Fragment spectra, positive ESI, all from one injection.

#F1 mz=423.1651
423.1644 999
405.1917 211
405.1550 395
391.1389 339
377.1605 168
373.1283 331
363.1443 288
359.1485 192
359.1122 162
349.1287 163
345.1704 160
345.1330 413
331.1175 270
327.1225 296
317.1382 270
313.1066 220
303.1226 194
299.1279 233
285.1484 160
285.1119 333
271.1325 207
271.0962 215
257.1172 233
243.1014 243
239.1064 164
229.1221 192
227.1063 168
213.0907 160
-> Ion C21H27O9+, likely [M+H]+ of C21H26O9; structure open. Estimated probability 0.85. Observed at 6.0 min.
Fragment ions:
213.0907 C14H13O2+
227.1063 C15H15O2+
229.1221 C15H17O2+
239.1064 C16H15O2+
243.1014 C15H15O3+
257.1172 C16H17O3+
271.0962 C16H15O4+
271.1325 C17H19O3+
285.1119 C17H17O4+
285.1484 C18H21O3+
299.1279 C18H19O4+
303.1226 C17H19O5+
313.1066 C18H17O5+
317.1382 C18H21O5+
327.1225 C19H19O5+ (loss of C2H8O4)
331.1175 C18H19O6+ (loss of C3H8O3)
345.1330 C19H21O6+ (loss of C2H6O3)
359.1122 C19H19O7+ (loss of C2H8O2)
359.1485 C20H23O6+ (loss of CH2O2 + H2O)
363.1443 C19H23O7+ (loss of C2H4O2)
373.1283 C20H21O7+ (loss of CH6O2)
391.1389 C20H23O8+ (loss of CH4O)
423.1644 C21H27O9+ precursor

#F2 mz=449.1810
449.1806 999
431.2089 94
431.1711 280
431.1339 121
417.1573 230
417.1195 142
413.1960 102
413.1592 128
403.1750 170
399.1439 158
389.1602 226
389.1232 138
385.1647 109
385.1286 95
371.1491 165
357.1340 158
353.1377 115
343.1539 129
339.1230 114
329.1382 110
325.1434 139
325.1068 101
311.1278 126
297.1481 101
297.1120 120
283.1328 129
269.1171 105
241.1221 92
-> Composition C23H29O9+; not identified further. Estimated probability 0.99. Observed at 6.0 min.
Fragment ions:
241.1221 C16H17O2+
269.1171 C17H17O3+
283.1328 C18H19O3+
297.1120 C18H17O4+
297.1481 C19H21O3+
311.1278 C19H19O4+
325.1434 C20H21O4+
329.1382 C19H21O5+
339.1230 C20H19O5+
343.1539 C20H23O5+
353.1377 C21H21O5+ (loss of C2H8O4)
371.1491 C21H23O6+ (loss of C2H6O3)
385.1286 C21H21O7+ (loss of C2H8O2)
385.1647 C22H25O6+ (loss of CH2O2 + H2O)
389.1232 C20H21O8+ (loss of C3H8O)
399.1439 C22H23O7+ (loss of CH6O2)
403.1750 C22H27O7+ (loss of CH2O2)
413.1592 C23H25O7+ (loss of 2 H2O)
449.1806 C23H29O9+ precursor

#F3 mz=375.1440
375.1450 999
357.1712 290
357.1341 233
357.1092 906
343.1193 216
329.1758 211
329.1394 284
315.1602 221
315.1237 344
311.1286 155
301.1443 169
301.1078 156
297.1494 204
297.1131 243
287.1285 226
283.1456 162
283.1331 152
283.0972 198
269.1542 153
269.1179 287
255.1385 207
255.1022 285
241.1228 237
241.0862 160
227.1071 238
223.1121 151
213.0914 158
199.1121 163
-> Composition C20H23O7+; not identified further. Observed at 6.1 min.

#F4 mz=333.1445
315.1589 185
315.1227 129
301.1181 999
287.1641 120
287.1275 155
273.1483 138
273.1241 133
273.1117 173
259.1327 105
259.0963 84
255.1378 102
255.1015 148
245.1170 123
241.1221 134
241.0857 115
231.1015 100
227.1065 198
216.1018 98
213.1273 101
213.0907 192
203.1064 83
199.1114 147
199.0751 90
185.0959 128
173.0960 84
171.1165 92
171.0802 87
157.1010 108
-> Tentative composition C17H21N2O5+. The call may need more than this one scan. Estimated probability 0.61. Observed at 6.1 min.
Fragment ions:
157.1010 C12H13+
171.0802 C12H11O+
171.1165 C13H15+
173.0960 C12H13O+
185.0959 C13H13O+
199.0751 C13H11O2+
199.1114 C14H15O+
203.1064 C13H15O2+
213.0907 C14H13O2+
213.1273 C15H17O+
216.1018 C13H14NO2+
227.1065 C15H15O2+
231.1015 C14H15O3+
241.0857 C15H13O3+ (loss of C2H8N2O2)
241.1221 C16H17O2+ (loss of CH4N2O3)
245.1170 C15H17O3+ (loss of C2H4N2O2)
255.1015 C16H15O3+ (loss of CH6N2O2)
259.0963 C15H15O4+ (loss of C2H6N2O)
259.1327 C16H19O3+ (loss of CH2N2O2)
273.1117 C16H17O4+ (loss of CH4N2O)
301.1181 C16H17N2O4+ (loss of CH4O)

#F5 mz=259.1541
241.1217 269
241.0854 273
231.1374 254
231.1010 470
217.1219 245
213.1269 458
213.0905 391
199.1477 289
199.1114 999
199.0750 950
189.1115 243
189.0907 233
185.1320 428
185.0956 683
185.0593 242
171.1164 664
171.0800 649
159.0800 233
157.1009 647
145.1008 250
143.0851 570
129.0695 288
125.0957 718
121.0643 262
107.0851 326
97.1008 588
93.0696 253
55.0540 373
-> Ion C13H23O5+, likely [M+H]+ of C13H22O5; structure open. A better scan would help confirm this. Estimated probability 0.80. Observed at 6.2 min.
Fragment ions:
55.0540 C4H7+
93.0696 C7H9+
97.1008 C7H13+
107.0851 C8H11+
121.0643 C8H9O+
125.0957 C8H13O+
129.0695 C10H9+
143.0851 C11H11+
145.1008 C11H13+
157.1009 C12H13+
159.0800 C11H11O+
171.0800 C12H11O+ (loss of CH12O4)
189.0907 C12H13O2+ (loss of CH10O3)
189.1115 C9H17O4+ (loss of C4H6O)
Candidates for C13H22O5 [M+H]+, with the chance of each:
COC(=O)CCCCCCCC(=O)OCC1CO1 (in silico) (0.04)
9-[(3-methyloxiran-2-yl)methoxy]-9-oxononanoic acid, CC1OC1COC(=O)CCCCCCCC(=O)O (0.04)
10-(oxiran-2-ylmethoxy)-10-oxodecanoic acid, O=C(O)CCCCCCCCC(=O)OCC1CO1 (0.03)
none of these (0.89)

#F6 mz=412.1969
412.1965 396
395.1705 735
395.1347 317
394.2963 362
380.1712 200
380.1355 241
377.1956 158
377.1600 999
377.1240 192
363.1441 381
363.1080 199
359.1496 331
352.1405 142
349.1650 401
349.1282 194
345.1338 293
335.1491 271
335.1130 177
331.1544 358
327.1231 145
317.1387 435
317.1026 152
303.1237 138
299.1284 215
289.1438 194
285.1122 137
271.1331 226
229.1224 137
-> Ion C20H30NO8+, likely [M+NH4]+ of C20H26O8; structure open. Observed at 6.2 min.

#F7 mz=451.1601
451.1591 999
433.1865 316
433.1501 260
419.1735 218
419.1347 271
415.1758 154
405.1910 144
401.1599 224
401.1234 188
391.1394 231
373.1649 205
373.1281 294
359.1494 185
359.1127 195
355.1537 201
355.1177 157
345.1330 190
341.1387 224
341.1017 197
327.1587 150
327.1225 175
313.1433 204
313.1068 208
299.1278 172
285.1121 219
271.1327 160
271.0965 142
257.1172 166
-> Ion C22H27O10+, likely [M+H]+ of C22H26O10; structure open. Estimated probability 0.81. Observed at 6.2 min.
Fragment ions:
257.1172 C16H17O3+
271.0965 C16H15O4+
271.1327 C17H19O3+
285.1121 C17H17O4+
299.1278 C18H19O4+
313.1068 C18H17O5+
313.1433 C19H21O4+
327.1225 C19H19O5+
327.1587 C20H23O4+
341.1017 C19H17O6+
341.1387 C20H21O5+
345.1330 C19H21O6+
355.1177 C20H19O6+ (loss of C2H8O4)
355.1537 C21H23O5+ (loss of CH4O5)
359.1127 C19H19O7+ (loss of C3H8O3)
359.1494 C20H23O6+ (loss of C2H4O4)
373.1281 C20H21O7+ (loss of C2H6O3)
373.1649 C21H25O6+ (loss of CH2O4)
401.1234 C21H21O8+ (loss of CH6O2)
451.1591 C22H27O10+ precursor

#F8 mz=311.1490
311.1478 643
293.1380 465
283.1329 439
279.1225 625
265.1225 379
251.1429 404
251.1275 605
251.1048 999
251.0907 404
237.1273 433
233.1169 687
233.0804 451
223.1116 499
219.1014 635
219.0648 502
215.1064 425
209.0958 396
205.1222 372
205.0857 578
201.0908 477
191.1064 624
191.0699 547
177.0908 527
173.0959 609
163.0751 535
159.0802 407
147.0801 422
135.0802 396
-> Ion C16H23O6+, likely [M+H]+ of C16H22O6; structure open. Estimated probability 0.85. Observed at 6.3 min.
Fragment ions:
135.0802 C9H11O+
147.0801 C10H11O+
159.0802 C11H11O+
163.0751 C10H11O2+
173.0959 C12H13O+
177.0908 C11H13O2+
191.0699 C11H11O3+
191.1064 C12H15O2+
201.0908 C13H13O2+
205.0857 C12H13O3+
205.1222 C13H17O2+
209.0958 C15H13O+
215.1064 C14H15O2+ (loss of C2H8O4)
219.1014 C13H15O3+ (loss of C3H8O3)
233.0804 C13H13O4+ (loss of C3H10O2)
233.1169 C14H17O3+ (loss of C2H6O3)
251.0907 C13H15O5+ (loss of C3H8O)
251.1275 C14H19O4+ (loss of C2H4O2)
279.1225 C15H19O5+ (loss of CH4O)
293.1380 C16H21O5+ (loss of H2O)
311.1478 C16H23O6+ precursor

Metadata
MS platform: Orbitrap Fusion Lumos
Material: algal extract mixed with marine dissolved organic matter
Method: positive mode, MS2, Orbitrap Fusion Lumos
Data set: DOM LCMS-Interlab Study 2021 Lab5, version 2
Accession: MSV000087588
